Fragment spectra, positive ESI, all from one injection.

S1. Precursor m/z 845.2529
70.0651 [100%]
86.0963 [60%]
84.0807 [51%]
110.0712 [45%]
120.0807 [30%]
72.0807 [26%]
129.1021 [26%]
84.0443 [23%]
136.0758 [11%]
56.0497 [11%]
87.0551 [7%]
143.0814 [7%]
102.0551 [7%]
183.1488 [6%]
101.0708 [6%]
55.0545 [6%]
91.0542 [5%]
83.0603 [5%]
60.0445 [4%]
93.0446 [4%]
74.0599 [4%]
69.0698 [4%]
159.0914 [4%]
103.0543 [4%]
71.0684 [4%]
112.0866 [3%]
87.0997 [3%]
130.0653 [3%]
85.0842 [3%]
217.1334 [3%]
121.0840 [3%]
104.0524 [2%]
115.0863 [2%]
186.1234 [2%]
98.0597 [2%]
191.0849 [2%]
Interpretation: By mass alone: 143.0814 C6H11N2O2+, 136.0758 C8H10NO+, 129.1021 C6H13N2O+, 120.0807 C8H10N+, 110.0712 C5H8N3+, 102.0551 C4H8NO2+, 101.0708 C4H9N2O+, 91.0542 C7H7+, 87.0551 C3H7N2O+, 86.0963 C5H12N+, 84.0807 C5H10N+, 84.0443 C4H6NO+, 83.0603 C4H7N2+, 72.0807 C4H10N+, 70.0651 C4H8N+, 56.0497 C3H6N+, 55.0545 C4H7+. Possible markers: 120.0807 (phenylalanine immonium), 110.0712 (histidine immonium), 86.0963 (leucine or isoleucine immonium). Eluted at 5.0 min.

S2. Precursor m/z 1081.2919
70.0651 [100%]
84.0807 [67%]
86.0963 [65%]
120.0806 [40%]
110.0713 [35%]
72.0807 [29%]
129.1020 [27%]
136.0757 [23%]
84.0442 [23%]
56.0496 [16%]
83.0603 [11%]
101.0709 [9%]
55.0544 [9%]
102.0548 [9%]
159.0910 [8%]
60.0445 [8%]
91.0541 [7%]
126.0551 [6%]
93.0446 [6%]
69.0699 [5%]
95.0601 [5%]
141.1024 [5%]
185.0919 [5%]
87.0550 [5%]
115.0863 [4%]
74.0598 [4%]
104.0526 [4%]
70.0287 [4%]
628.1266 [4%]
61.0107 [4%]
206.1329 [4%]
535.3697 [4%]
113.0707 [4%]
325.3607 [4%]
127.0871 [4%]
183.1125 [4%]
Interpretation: By mass alone: 159.0910 C10H11N2+, 136.0757 C8H10NO+, 129.1020 C6H13N2O+, 126.0551 C6H8NO2+, 120.0806 C8H10N+, 102.0548 C4H8NO2+, 101.0709 C4H9N2O+, 93.0446 C5H5N2+, 91.0541 C7H7+, 86.0963 C5H12N+, 84.0807 C5H10N+, 84.0442 C4H6NO+, 83.0603 C4H7N2+, 72.0807 C4H10N+, 70.0651 C4H8N+, 60.0445 C2H6NO+, 56.0496 C3H6N+, 55.0544 C4H7+. Possible markers: 136.0757 (tyrosine immonium), 120.0806 (phenylalanine immonium), 86.0963 (leucine or isoleucine immonium). Eluted at 5.0 min.

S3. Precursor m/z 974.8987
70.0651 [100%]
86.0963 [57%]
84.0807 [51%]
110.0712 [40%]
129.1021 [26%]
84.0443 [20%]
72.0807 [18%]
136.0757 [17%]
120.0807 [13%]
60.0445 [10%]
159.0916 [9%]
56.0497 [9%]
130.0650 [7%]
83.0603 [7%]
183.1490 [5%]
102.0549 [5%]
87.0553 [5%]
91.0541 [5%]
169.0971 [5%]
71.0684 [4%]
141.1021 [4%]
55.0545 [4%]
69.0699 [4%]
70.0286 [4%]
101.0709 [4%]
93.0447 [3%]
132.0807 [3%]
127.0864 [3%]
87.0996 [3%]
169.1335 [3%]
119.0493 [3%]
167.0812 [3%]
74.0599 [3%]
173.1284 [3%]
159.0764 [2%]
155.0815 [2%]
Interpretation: By mass alone: 159.0916 C10H11N2+, 136.0757 C8H10NO+, 130.0650 C9H8N+, 129.1021 C6H13N2O+, 120.0807 C8H10N+, 110.0712 C5H8N3+, 102.0549 C4H8NO2+, 87.0553 C3H7N2O+, 86.0963 C5H12N+, 84.0807 C5H10N+, 84.0443 C4H6NO+, 83.0603 C4H7N2+, 72.0807 C4H10N+, 70.0651 C4H8N+, 60.0445 C2H6NO+, 56.0497 C3H6N+. Possible markers: 136.0757 (tyrosine immonium), 110.0712 (histidine immonium), 86.0963 (leucine or isoleucine immonium). Eluted at 5.0 min.

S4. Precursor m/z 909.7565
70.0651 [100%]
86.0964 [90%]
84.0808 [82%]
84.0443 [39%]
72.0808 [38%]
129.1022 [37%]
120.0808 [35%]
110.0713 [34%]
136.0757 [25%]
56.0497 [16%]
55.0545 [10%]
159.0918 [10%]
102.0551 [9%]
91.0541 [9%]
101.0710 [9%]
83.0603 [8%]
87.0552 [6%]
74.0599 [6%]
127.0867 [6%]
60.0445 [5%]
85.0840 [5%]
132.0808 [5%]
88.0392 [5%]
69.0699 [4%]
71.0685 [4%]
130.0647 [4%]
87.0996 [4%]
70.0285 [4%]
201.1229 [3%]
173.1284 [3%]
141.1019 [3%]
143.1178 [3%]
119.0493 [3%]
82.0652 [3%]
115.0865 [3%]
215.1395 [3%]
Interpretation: By mass alone: 159.0918 C10H11N2+, 136.0757 C8H10NO+, 129.1022 C6H13N2O+, 127.0867 C6H11N2O+, 120.0808 C8H10N+, 102.0551 C4H8NO2+, 101.0710 C4H9N2O+, 91.0541 C7H7+, 87.0552 C3H7N2O+, 86.0964 C5H12N+, 84.0808 C5H10N+, 84.0443 C4H6NO+, 83.0603 C4H7N2+, 74.0599 C3H8NO+, 72.0808 C4H10N+, 70.0651 C4H8N+, 60.0445 C2H6NO+, 56.0497 C3H6N+, 55.0545 C4H7+. Possible markers: 136.0757 (tyrosine immonium), 120.0808 (phenylalanine immonium), 86.0964 (leucine or isoleucine immonium). Eluted at 5.0 min.

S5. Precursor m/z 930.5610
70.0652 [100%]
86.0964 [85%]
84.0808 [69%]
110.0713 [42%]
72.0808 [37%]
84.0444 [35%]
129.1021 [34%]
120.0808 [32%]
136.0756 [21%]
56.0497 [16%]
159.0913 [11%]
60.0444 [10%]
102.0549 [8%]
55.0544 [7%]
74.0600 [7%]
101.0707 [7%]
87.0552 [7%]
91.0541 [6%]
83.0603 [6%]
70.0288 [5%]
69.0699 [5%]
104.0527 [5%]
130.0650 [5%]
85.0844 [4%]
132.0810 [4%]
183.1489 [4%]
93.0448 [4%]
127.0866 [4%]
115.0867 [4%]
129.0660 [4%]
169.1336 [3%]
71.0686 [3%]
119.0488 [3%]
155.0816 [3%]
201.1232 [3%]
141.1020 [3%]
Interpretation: By mass alone: 159.0913 C10H11N2+, 136.0756 C8H10NO+, 129.1021 C6H13N2O+, 120.0808 C8H10N+, 110.0713 C5H8N3+, 102.0549 C4H8NO2+, 101.0707 C4H9N2O+, 91.0541 C7H7+, 87.0552 C3H7N2O+, 86.0964 C5H12N+, 84.0808 C5H10N+, 84.0444 C4H6NO+, 83.0603 C4H7N2+, 74.0600 C3H8NO+, 72.0808 C4H10N+, 70.0652 C4H8N+, 70.0288 C3H4NO+, 69.0699 C5H9+, 60.0444 C2H6NO+, 56.0497 C3H6N+, 55.0544 C4H7+. Possible markers: 136.0756 (tyrosine immonium), 120.0808 (phenylalanine immonium), 110.0713 (histidine immonium). Eluted at 5.0 min.

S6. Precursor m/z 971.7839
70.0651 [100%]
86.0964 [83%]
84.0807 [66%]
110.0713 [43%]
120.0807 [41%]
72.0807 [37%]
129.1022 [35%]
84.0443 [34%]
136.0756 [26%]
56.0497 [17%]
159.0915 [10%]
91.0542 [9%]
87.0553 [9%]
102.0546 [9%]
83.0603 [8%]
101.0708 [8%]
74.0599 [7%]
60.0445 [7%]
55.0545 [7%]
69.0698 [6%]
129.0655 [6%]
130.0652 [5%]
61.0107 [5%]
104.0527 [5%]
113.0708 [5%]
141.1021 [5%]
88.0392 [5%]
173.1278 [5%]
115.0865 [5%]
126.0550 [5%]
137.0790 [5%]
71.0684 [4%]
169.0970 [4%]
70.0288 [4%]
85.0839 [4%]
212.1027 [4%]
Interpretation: By mass alone: 159.0915 C10H11N2+, 136.0756 C8H10NO+, 130.0652 C9H8N+, 129.1022 C6H13N2O+, 129.0655 C5H9N2O2+, 120.0807 C8H10N+, 113.0708 C5H9N2O+, 110.0713 C5H8N3+, 102.0546 C4H8NO2+, 101.0708 C4H9N2O+, 91.0542 C7H7+, 87.0553 C3H7N2O+, 86.0964 C5H12N+, 84.0807 C5H10N+, 84.0443 C4H6NO+, 83.0603 C4H7N2+, 74.0599 C3H8NO+, 72.0807 C4H10N+, 70.0651 C4H8N+, 69.0698 C5H9+, 60.0445 C2H6NO+, 56.0497 C3H6N+, 55.0545 C4H7+. Possible markers: 136.0756 (tyrosine immonium), 120.0807 (phenylalanine immonium), 110.0713 (histidine immonium). Eluted at 5.1 min.

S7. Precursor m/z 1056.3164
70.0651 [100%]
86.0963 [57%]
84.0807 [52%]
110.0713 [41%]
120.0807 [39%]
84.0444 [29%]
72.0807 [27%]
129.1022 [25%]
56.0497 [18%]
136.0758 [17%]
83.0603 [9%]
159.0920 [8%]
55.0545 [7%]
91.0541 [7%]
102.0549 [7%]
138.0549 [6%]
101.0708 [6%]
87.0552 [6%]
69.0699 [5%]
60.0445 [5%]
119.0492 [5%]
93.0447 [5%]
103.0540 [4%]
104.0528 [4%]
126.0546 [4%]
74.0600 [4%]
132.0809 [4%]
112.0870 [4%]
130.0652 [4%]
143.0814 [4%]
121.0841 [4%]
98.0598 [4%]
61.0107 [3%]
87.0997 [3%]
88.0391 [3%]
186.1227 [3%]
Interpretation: By mass alone: 159.0920 C10H11N2+, 138.0549 C7H8NO2+, 136.0758 C8H10NO+, 129.1022 C6H13N2O+, 120.0807 C8H10N+, 110.0713 C5H8N3+, 102.0549 C4H8NO2+, 101.0708 C4H9N2O+, 91.0541 C7H7+, 87.0552 C3H7N2O+, 86.0963 C5H12N+, 84.0807 C5H10N+, 84.0444 C4H6NO+, 83.0603 C4H7N2+, 72.0807 C4H10N+, 70.0651 C4H8N+, 69.0699 C5H9+, 60.0445 C2H6NO+, 56.0497 C3H6N+, 55.0545 C4H7+. Possible markers: 136.0758 (tyrosine immonium), 120.0807 (phenylalanine immonium), 110.0713 (histidine immonium). Eluted at 5.1 min.

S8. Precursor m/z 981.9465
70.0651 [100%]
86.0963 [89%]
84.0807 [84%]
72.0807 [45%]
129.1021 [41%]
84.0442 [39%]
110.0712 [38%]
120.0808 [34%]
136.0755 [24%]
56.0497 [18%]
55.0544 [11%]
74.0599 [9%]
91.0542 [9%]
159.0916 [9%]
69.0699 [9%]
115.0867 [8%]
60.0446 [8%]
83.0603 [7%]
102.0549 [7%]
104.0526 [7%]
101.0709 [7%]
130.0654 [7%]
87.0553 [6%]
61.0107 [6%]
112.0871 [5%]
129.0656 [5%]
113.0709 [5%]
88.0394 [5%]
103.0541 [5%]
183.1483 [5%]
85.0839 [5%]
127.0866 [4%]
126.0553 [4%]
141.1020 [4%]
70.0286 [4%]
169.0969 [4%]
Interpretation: By mass alone: 159.0916 C10H11N2+, 136.0755 C8H10NO+, 130.0654 C9H8N+, 129.1021 C6H13N2O+, 120.0808 C8H10N+, 115.0867 C5H11N2O+, 110.0712 C5H8N3+, 102.0549 C4H8NO2+, 101.0709 C4H9N2O+, 91.0542 C7H7+, 87.0553 C3H7N2O+, 86.0963 C5H12N+, 84.0807 C5H10N+, 84.0442 C4H6NO+, 83.0603 C4H7N2+, 74.0599 C3H8NO+, 72.0807 C4H10N+, 70.0651 C4H8N+, 69.0699 C5H9+, 60.0446 C2H6NO+, 56.0497 C3H6N+, 55.0544 C4H7+. Possible markers: 136.0755 (tyrosine immonium), 120.0808 (phenylalanine immonium), 110.0712 (histidine immonium). Eluted at 5.1 min.

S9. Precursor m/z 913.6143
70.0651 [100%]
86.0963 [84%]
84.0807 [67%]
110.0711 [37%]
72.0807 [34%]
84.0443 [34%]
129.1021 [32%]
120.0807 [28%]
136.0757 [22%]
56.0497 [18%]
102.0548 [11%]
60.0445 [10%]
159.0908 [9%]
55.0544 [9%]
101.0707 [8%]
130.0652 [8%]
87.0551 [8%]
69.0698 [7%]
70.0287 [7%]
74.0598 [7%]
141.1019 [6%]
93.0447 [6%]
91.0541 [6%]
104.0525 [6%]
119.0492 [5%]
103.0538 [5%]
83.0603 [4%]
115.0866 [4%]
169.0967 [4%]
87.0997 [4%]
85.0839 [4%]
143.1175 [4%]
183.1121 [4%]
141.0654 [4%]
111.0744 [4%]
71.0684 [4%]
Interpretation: By mass alone: 159.0908 C10H11N2+, 136.0757 C8H10NO+, 130.0652 C9H8N+, 129.1021 C6H13N2O+, 120.0807 C8H10N+, 110.0711 C5H8N3+, 103.0538 C8H7+, 102.0548 C4H8NO2+, 101.0707 C4H9N2O+, 93.0447 C5H5N2+, 91.0541 C7H7+, 87.0551 C3H7N2O+, 86.0963 C5H12N+, 84.0807 C5H10N+, 84.0443 C4H6NO+, 74.0598 C3H8NO+, 72.0807 C4H10N+, 70.0651 C4H8N+, 70.0287 C3H4NO+, 69.0698 C5H9+, 60.0445 C2H6NO+, 56.0497 C3H6N+, 55.0544 C4H7+. Possible markers: 136.0757 (tyrosine immonium), 120.0807 (phenylalanine immonium), 110.0711 (histidine immonium). Eluted at 5.1 min.

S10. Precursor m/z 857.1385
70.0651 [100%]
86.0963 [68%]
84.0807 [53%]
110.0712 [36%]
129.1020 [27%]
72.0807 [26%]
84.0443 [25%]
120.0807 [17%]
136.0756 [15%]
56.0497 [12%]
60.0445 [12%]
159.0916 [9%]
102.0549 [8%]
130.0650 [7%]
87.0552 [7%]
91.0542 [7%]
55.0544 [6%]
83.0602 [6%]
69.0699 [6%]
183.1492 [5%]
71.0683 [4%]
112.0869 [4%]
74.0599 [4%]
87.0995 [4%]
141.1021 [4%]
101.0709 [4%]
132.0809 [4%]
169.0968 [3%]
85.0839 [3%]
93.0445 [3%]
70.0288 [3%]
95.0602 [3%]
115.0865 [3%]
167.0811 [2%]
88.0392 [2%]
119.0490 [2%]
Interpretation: By mass alone: 159.0916 C10H11N2+, 136.0756 C8H10NO+, 130.0650 C9H8N+, 129.1020 C6H13N2O+, 120.0807 C8H10N+, 110.0712 C5H8N3+, 102.0549 C4H8NO2+, 91.0542 C7H7+, 87.0552 C3H7N2O+, 86.0963 C5H12N+, 84.0807 C5H10N+, 84.0443 C4H6NO+, 83.0602 C4H7N2+, 72.0807 C4H10N+, 70.0651 C4H8N+, 69.0699 C5H9+, 60.0445 C2H6NO+, 56.0497 C3H6N+, 55.0544 C4H7+. Possible markers: 136.0756 (tyrosine immonium), 120.0807 (phenylalanine immonium), 110.0712 (histidine immonium). Eluted at 5.1 min.

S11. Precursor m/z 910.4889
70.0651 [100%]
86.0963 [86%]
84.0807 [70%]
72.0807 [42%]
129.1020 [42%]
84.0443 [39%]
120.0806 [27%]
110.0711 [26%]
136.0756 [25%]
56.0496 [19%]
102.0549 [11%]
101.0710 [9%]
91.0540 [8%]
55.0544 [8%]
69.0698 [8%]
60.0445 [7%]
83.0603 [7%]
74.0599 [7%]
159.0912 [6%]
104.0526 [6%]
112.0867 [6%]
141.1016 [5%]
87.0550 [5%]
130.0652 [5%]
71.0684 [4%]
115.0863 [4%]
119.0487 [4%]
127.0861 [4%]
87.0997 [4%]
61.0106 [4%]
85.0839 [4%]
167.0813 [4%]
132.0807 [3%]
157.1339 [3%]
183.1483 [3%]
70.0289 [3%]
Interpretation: By mass alone: 159.0912 C10H11N2+, 136.0756 C8H10NO+, 129.1020 C6H13N2O+, 120.0806 C8H10N+, 112.0867 C5H10N3+, 110.0711 C5H8N3+, 102.0549 C4H8NO2+, 101.0710 C4H9N2O+, 91.0540 C7H7+, 86.0963 C5H12N+, 84.0807 C5H10N+, 84.0443 C4H6NO+, 83.0603 C4H7N2+, 74.0599 C3H8NO+, 72.0807 C4H10N+, 70.0651 C4H8N+, 69.0698 C5H9+, 60.0445 C2H6NO+, 56.0496 C3H6N+, 55.0544 C4H7+. Possible markers: 136.0756 (tyrosine immonium), 120.0806 (phenylalanine immonium), 110.0711 (histidine immonium). Eluted at 5.1 min.

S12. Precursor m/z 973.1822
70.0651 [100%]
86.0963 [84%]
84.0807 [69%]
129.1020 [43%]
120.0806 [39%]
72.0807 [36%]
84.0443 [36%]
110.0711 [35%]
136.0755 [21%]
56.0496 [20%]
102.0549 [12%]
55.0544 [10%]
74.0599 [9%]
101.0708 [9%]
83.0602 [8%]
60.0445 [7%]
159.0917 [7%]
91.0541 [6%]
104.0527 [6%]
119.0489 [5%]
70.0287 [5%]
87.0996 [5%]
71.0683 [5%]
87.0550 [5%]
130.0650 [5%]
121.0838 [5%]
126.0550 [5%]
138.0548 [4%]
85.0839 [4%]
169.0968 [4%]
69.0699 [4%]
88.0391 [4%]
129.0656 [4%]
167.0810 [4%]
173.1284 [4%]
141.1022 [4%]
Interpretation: By mass alone: 159.0917 C10H11N2+, 136.0755 C8H10NO+, 129.1020 C6H13N2O+, 120.0806 C8H10N+, 110.0711 C5H8N3+, 102.0549 C4H8NO2+, 101.0708 C4H9N2O+, 91.0541 C7H7+, 87.0550 C3H7N2O+, 86.0963 C5H12N+, 84.0807 C5H10N+, 84.0443 C4H6NO+, 83.0602 C4H7N2+, 74.0599 C3H8NO+, 72.0807 C4H10N+, 70.0651 C4H8N+, 70.0287 C3H4NO+, 60.0445 C2H6NO+, 56.0496 C3H6N+, 55.0544 C4H7+. Possible markers: 136.0755 (tyrosine immonium), 120.0806 (phenylalanine immonium), 110.0711 (histidine immonium). Eluted at 5.1 min.

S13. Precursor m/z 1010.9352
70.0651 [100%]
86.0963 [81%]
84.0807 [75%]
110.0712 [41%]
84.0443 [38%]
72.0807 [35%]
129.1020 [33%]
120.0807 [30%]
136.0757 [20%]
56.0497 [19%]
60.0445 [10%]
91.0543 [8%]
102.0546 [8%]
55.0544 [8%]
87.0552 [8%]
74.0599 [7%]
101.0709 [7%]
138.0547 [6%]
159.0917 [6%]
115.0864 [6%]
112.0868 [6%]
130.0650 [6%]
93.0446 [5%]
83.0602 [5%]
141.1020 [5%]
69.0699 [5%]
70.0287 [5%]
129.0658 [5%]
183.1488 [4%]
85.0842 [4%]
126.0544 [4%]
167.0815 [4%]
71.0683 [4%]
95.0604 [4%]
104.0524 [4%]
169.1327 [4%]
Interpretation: By mass alone: 159.0917 C10H11N2+, 138.0547 C7H8NO2+, 136.0757 C8H10NO+, 130.0650 C9H8N+, 129.1020 C6H13N2O+, 120.0807 C8H10N+, 115.0864 C5H11N2O+, 112.0868 C5H10N3+, 110.0712 C5H8N3+, 102.0546 C4H8NO2+, 101.0709 C4H9N2O+, 93.0446 C5H5N2+, 91.0543 C7H7+, 87.0552 C3H7N2O+, 86.0963 C5H12N+, 84.0807 C5H10N+, 84.0443 C4H6NO+, 83.0602 C4H7N2+, 74.0599 C3H8NO+, 72.0807 C4H10N+, 70.0651 C4H8N+, 60.0445 C2H6NO+, 56.0497 C3H6N+, 55.0544 C4H7+. Possible markers: 136.0757 (tyrosine immonium), 120.0807 (phenylalanine immonium), 110.0712 (histidine immonium). Eluted at 5.1 min.

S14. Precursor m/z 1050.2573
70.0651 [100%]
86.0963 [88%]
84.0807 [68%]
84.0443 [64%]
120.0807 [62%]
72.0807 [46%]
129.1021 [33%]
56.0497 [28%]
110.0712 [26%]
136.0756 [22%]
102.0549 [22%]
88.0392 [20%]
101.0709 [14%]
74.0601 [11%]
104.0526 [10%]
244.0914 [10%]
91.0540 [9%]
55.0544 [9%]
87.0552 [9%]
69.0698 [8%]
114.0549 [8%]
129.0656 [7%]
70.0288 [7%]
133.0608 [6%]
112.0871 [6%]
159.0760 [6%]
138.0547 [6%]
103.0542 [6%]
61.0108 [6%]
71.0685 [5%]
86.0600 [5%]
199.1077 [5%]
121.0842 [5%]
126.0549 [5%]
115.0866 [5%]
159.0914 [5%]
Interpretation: By mass alone: 159.0760 C6H11N2O3+, 138.0547 C7H8NO2+, 136.0756 C8H10NO+, 129.1021 C6H13N2O+, 129.0656 C5H9N2O2+, 126.0549 C6H8NO2+, 120.0807 C8H10N+, 114.0549 C5H8NO2+, 110.0712 C5H8N3+, 103.0542 C8H7+, 102.0549 C4H8NO2+, 101.0709 C4H9N2O+, 91.0540 C7H7+, 88.0392 C3H6NO2+, 87.0552 C3H7N2O+, 86.0963 C5H12N+, 86.0600 C4H8NO+, 84.0807 C5H10N+, 84.0443 C4H6NO+, 74.0601 C3H8NO+, 72.0807 C4H10N+, 70.0651 C4H8N+, 70.0288 C3H4NO+, 69.0698 C5H9+, 56.0497 C3H6N+, 55.0544 C4H7+. Possible markers: 136.0756 (tyrosine immonium), 120.0807 (phenylalanine immonium), 110.0712 (histidine immonium). Eluted at 5.1 min.

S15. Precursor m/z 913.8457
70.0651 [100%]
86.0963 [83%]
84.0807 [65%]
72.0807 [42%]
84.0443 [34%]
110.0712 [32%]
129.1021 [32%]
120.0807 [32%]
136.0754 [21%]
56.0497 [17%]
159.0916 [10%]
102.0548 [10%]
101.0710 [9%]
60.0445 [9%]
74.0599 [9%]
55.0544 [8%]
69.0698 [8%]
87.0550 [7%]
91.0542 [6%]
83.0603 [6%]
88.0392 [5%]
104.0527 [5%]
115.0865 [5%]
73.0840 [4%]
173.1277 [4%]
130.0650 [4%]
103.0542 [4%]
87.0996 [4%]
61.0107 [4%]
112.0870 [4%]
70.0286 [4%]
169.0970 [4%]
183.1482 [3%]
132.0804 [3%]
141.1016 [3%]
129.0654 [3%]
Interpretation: By mass alone: 159.0916 C10H11N2+, 129.1021 C6H13N2O+, 120.0807 C8H10N+, 110.0712 C5H8N3+, 102.0548 C4H8NO2+, 101.0710 C4H9N2O+, 91.0542 C7H7+, 88.0392 C3H6NO2+, 87.0550 C3H7N2O+, 86.0963 C5H12N+, 84.0807 C5H10N+, 84.0443 C4H6NO+, 83.0603 C4H7N2+, 74.0599 C3H8NO+, 72.0807 C4H10N+, 70.0651 C4H8N+, 69.0698 C5H9+, 60.0445 C2H6NO+, 56.0497 C3H6N+, 55.0544 C4H7+. Possible markers: 120.0807 (phenylalanine immonium), 110.0712 (histidine immonium), 86.0963 (leucine or isoleucine immonium). Eluted at 5.1 min.

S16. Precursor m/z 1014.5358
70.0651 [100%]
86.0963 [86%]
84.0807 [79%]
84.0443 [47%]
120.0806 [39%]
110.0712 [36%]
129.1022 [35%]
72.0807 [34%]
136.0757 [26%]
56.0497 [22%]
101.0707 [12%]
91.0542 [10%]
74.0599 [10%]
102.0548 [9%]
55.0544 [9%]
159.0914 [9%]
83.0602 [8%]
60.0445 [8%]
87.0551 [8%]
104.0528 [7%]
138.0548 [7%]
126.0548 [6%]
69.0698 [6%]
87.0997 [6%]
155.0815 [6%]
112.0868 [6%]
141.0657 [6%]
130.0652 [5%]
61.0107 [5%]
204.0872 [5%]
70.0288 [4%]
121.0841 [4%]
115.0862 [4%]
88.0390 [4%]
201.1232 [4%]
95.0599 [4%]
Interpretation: By mass alone: 159.0914 C10H11N2+, 155.0815 C7H11N2O2+, 141.0657 C6H9N2O2+, 138.0548 C7H8NO2+, 136.0757 C8H10NO+, 129.1022 C6H13N2O+, 126.0548 C6H8NO2+, 120.0806 C8H10N+, 112.0868 C5H10N3+, 110.0712 C5H8N3+, 102.0548 C4H8NO2+, 101.0707 C4H9N2O+, 91.0542 C7H7+, 87.0551 C3H7N2O+, 86.0963 C5H12N+, 84.0807 C5H10N+, 84.0443 C4H6NO+, 83.0602 C4H7N2+, 74.0599 C3H8NO+, 72.0807 C4H10N+, 70.0651 C4H8N+, 69.0698 C5H9+, 60.0445 C2H6NO+, 56.0497 C3H6N+, 55.0544 C4H7+. Possible markers: 136.0757 (tyrosine immonium), 120.0806 (phenylalanine immonium), 110.0712 (histidine immonium). Eluted at 5.1 min.

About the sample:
Species: Mus musculus
Instrument: Q Exactive
Data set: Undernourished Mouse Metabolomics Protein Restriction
